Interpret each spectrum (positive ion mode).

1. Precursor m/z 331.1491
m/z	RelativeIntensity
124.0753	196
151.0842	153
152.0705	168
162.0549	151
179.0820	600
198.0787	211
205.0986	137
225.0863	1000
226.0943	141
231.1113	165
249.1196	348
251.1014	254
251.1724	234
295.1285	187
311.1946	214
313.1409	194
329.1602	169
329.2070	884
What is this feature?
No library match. No confident formula. Losses from the precursor: 2 H2O to 295.1285, C6H12O6 to 151.0842. Elutes at 101 s.

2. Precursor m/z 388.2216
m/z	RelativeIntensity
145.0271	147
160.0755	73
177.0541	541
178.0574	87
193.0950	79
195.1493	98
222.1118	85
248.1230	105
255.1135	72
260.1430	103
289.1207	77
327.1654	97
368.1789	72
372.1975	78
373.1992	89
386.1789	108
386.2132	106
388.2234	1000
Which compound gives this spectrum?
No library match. No confident formula. Elutes at 186 s.

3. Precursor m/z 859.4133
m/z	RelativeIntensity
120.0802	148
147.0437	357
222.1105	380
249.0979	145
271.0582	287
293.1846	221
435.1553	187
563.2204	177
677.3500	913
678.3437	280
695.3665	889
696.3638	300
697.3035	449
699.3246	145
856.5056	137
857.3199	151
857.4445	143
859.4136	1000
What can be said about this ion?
Tentative composition C49H60N2NaO10+. Confidence 0.60. Elutes at 234 s.
Fragment ions: 859.4136: C49H60N2NaO10+ precursor; 678.3437: C42H48NO7+; 147.0437: C9H7O2+; 120.0802: C8H10N+

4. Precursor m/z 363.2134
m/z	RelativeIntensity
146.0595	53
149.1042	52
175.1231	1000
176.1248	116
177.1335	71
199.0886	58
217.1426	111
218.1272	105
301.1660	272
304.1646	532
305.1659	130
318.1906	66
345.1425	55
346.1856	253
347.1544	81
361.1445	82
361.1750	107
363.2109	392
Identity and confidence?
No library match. Candidate ion formulas, none certain: C17H35N2O2S2+, score 0.56. Top candidate: [M+H]+ of C17H34N2O2S2. Assuming C17H35N2O2S2+: assigned ions: 346.1856 C17H32NO2S2+, 318.1906 C16H32NOS2+, 301.1660 C16H29OS2+, 199.0886 C9H15N2OS+, 175.1231 C11H15N2+, 146.0595 C9H8NO+. Losses from the precursor: NH3 to 346.1856. Elutes at 139 s.

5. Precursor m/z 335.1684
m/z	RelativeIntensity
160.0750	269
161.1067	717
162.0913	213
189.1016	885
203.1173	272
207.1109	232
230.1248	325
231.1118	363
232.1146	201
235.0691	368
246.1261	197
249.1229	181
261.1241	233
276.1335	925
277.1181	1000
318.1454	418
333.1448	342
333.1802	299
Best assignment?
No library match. Candidate ion formulas, none certain: C14H24N4NaO4+, score 0.11. Low-mass fragments fit 161.1067 C10H13N2+. Elutes at 133 s.

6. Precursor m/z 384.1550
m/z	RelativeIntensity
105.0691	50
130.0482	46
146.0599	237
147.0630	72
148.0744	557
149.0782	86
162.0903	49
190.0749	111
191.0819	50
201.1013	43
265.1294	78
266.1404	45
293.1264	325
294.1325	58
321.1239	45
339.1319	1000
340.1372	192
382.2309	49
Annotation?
Ion C20H22N3O5+, likely [M+H]+ of C20H21N3O5; structure open. Confidence 0.75. Elutes at 222 s.
Fragment ions: 339.1319: C19H19N2O4+ (CH3NO lost); 321.1239: C19H17N2O3+ (CH5NO2 lost); 293.1264: C18H17N2O2+ (C2H5NO3 lost); 201.1013: C12H13N2O+; 191.0819: C10H11N2O2+; 162.0903: C10H12NO+; 148.0744: C9H10NO+; 146.0599: C9H8NO+; 105.0691: C8H9+

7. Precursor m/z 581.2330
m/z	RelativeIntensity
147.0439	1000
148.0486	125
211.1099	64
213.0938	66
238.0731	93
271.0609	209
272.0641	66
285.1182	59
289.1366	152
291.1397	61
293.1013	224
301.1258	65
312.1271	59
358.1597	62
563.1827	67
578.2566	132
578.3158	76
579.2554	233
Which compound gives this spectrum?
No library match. No confident formula. Elutes at 195 s.

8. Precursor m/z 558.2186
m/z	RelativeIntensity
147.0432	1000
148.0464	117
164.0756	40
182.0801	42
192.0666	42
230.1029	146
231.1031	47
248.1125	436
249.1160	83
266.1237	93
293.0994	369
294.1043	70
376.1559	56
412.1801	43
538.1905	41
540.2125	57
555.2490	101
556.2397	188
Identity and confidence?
Ion C25H36NO13+, likely [M+H]+ of C25H35NO13; structure open. Confidence 0.89. Elutes at 173 s.
Fragment ions: 412.1801: C16H30NO11+; 293.0994: C15H17O6+; 266.1237: C10H20NO7+; 248.1125: C10H18NO6+; 230.1029: C10H16NO5+; 182.0801: C9H12NO3+; 147.0432: C9H7O2+

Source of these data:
Organism or sample type: Solanum tuberosum
Acquired on: maXis
Preparation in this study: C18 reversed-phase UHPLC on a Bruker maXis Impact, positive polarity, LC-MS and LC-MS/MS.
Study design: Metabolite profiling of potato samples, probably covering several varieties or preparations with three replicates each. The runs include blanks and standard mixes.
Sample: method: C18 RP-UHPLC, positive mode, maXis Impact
Project: Food potato 2018
